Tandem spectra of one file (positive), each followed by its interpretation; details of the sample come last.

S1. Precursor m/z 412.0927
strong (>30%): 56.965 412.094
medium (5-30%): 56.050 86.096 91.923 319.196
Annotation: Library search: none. No formula scored well. By mass alone: 86.096 C5H12N+, 56.050 C3H6N+. Often a marker: 86.096 (leucine or isoleucine immonium); isomers are possible. It comes off at 790 s.

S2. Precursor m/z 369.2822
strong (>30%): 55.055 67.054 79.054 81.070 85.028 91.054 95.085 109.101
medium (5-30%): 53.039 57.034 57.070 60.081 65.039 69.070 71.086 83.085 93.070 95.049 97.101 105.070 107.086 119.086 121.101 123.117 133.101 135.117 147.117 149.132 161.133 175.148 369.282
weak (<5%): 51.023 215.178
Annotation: Ion formula C21H38NO4+; adduct and structure open. Class: Fatty Acyls. What was isolated is the M+1 isotope of that ion. Estimated probability 0.93. It comes off at 686 s.

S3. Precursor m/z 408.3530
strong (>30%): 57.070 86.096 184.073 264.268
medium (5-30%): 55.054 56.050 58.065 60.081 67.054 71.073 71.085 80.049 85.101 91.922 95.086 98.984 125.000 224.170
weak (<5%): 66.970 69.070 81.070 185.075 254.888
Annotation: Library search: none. No formula scored well. By mass alone: 95.086 C7H11+, 86.096 C5H12N+, 85.101 C6H13+, 80.049 C5H6N+, 71.085 C5H11+, 67.054 C5H7+, 60.081 C3H10N+, 58.065 C3H8N+, 57.070 C4H9+, 56.050 C3H6N+, 55.054 C4H7+. It comes off at 821 s.

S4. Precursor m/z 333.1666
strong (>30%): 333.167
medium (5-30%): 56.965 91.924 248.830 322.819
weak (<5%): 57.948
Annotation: Ion formula C17H26NaO5+; adduct and structure open. This ion alone may not settle the call. It comes off at 629 s.

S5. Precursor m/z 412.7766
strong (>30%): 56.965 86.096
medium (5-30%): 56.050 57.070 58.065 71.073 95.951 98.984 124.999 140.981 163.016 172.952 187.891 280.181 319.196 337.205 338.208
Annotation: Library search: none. No formula scored well. By mass alone: 86.096 C5H12N+, 58.065 C3H8N+, 57.070 C4H9+, 56.050 C3H6N+. Often a marker: 86.096 (leucine or isoleucine immonium); isomers are possible. It comes off at 666 s.

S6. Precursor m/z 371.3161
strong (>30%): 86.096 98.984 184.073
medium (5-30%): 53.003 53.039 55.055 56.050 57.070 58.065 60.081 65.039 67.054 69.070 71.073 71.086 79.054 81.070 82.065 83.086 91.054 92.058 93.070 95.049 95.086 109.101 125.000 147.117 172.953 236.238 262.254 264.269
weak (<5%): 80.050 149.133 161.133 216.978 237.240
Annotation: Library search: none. No formula scored well. By mass alone: 147.117 C11H15+, 109.101 C8H13+, 95.086 C7H11+, 95.049 C6H7O+, 93.070 C7H9+, 91.054 C7H7+, 86.096 C5H12N+, 83.086 C6H11+, 82.065 C5H8N+, 81.070 C6H9+, 79.054 C6H7+, 71.086 C5H11+, 69.070 C5H9+, 67.054 C5H7+, 65.039 C5H5+, 60.081 C3H10N+, 58.065 C3H8N+, 57.070 C4H9+, 56.050 C3H6N+, 55.055 C4H7+, 53.039 C4H5+. It comes off at 812 s.

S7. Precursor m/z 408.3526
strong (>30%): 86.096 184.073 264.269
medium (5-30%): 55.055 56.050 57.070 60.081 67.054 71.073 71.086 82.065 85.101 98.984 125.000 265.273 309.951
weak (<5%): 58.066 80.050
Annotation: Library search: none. No formula scored well. By mass alone: 86.096 C5H12N+, 85.101 C6H13+, 82.065 C5H8N+, 71.086 C5H11+, 67.054 C5H7+, 60.081 C3H10N+, 57.070 C4H9+, 56.050 C3H6N+, 55.055 C4H7+. It comes off at 798 s.

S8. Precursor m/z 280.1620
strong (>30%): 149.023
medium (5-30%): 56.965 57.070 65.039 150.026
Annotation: C16H23O4+; most likely C16H22O4 as [M+H]+. No structure assigned. What was isolated is the M+1 isotope of that ion. Estimated probability 0.72. It comes off at 796 s.

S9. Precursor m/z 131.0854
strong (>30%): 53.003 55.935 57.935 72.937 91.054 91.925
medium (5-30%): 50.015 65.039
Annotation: Tentative composition C10H11+. It comes off at 639 s.

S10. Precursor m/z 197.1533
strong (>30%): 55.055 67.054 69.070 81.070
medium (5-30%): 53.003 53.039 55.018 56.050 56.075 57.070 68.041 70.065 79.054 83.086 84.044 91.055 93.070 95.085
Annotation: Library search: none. No formula scored well. By mass alone: 95.085 C7H11+, 93.070 C7H9+, 83.086 C6H11+, 81.070 C6H9+, 79.054 C6H7+, 69.070 C5H9+, 67.054 C5H7+, 57.070 C4H9+, 55.055 C4H7+, 55.018 C3H3O+, 53.039 C4H5+. It comes off at 920 s.

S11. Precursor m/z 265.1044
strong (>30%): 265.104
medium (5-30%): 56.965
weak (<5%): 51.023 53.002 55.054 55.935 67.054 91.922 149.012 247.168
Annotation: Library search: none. No formula scored well. By mass alone: 67.054 C5H7+, 55.054 C4H7+, 51.023 C4H3+. It comes off at 602 s.

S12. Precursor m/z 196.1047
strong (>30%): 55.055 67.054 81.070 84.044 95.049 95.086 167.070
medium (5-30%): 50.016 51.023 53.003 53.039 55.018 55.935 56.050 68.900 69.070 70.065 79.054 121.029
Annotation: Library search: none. No formula scored well. By mass alone: 84.044 C4H6NO+, 70.065 C4H8N+, 69.070 C5H9+, 67.054 C5H7+, 56.050 C3H6N+, 55.055 C4H7+, 55.018 C3H3O+, 53.039 C4H5+. Often a marker: 84.044 (glutamate or glutamine fragment); isomers are possible. It comes off at 690 s.

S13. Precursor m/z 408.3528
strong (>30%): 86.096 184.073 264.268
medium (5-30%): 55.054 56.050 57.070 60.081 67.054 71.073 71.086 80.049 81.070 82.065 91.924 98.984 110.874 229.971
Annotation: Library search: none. No formula scored well. By mass alone: 86.096 C5H12N+, 82.065 C5H8N+, 81.070 C6H9+, 80.049 C5H6N+, 71.086 C5H11+, 67.054 C5H7+, 60.081 C3H10N+, 57.070 C4H9+, 56.050 C3H6N+, 55.054 C4H7+. It comes off at 741 s.

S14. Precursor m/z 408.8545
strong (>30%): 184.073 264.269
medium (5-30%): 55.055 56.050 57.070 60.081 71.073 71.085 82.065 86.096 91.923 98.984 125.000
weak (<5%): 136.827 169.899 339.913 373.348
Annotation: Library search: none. No formula scored well. By mass alone: 86.096 C5H12N+, 82.065 C5H8N+, 71.085 C5H11+, 60.081 C3H10N+, 57.070 C4H9+, 56.050 C3H6N+, 55.055 C4H7+. It comes off at 837 s.

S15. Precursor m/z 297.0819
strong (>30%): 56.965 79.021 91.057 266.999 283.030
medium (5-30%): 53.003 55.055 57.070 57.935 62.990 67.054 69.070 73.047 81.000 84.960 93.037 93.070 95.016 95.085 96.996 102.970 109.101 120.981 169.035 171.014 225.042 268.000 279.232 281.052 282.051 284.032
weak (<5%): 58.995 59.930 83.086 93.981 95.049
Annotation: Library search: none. No formula scored well. By mass alone: 95.085 C7H11+, 93.070 C7H9+, 69.070 C5H9+, 67.054 C5H7+, 57.070 C4H9+, 55.055 C4H7+. It comes off at 702 s.

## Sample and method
Sample origin: Homo sapiens
Mass spectrometer: Q Exactive
Study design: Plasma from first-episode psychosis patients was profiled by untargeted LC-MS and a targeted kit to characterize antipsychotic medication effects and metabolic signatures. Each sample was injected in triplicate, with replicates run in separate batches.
Clinical group: first episode psychosis
Material: plasma
Project: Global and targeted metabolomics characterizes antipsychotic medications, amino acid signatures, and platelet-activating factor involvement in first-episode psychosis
